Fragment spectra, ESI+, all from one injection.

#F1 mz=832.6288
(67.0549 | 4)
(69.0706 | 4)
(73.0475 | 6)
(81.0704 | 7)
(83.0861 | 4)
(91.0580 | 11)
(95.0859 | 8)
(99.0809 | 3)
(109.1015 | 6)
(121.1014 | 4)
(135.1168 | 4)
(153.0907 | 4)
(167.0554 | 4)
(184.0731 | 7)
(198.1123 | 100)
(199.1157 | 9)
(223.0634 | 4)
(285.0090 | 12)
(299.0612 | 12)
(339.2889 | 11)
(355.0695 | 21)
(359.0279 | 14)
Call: Small ions: 109.1015 C8H13+, 95.0859 C7H11+, 81.0704 C6H9+. RT = 9.2 min

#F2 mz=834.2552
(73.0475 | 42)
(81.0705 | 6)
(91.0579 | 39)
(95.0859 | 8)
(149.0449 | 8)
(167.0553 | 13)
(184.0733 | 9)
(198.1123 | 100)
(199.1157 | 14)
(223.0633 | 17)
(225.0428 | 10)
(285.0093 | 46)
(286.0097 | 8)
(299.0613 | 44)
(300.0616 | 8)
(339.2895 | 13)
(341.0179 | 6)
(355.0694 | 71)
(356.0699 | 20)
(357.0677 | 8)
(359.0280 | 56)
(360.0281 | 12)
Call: Reads as siloxane background ion. RT = 9.2 min

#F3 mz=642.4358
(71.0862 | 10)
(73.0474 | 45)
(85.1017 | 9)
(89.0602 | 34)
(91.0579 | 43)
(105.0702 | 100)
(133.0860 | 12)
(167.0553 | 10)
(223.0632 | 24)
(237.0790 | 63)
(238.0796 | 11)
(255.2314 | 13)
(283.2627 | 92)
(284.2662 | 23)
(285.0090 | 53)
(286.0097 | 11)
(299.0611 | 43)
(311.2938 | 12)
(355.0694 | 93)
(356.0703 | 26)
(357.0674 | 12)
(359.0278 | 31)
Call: Small ions: 133.0860 C6H13O3+, 105.0702 C8H9+, 89.0602 C4H9O2+, 85.1017 C6H13+. Often a marker: 89.0602 (polyethylene glycol unit); isomers are possible. RT = 9.3 min

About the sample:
Listed for the study as a whole: Alternaria sp. CIGOM4, Penicillium echinulatum CONTIG4, Biatriospora sp. CIGOM2, Penicillium sp. CIGOM10
Mass spectrometer: Q Exactive Plus
Material: fungal solid rice culture extract
Extract: methanol-chloroform 1:1, defatted with hexane
Project: SELECTED DEEP SEA SEDIMENT FUNGI CIGOM 20211012
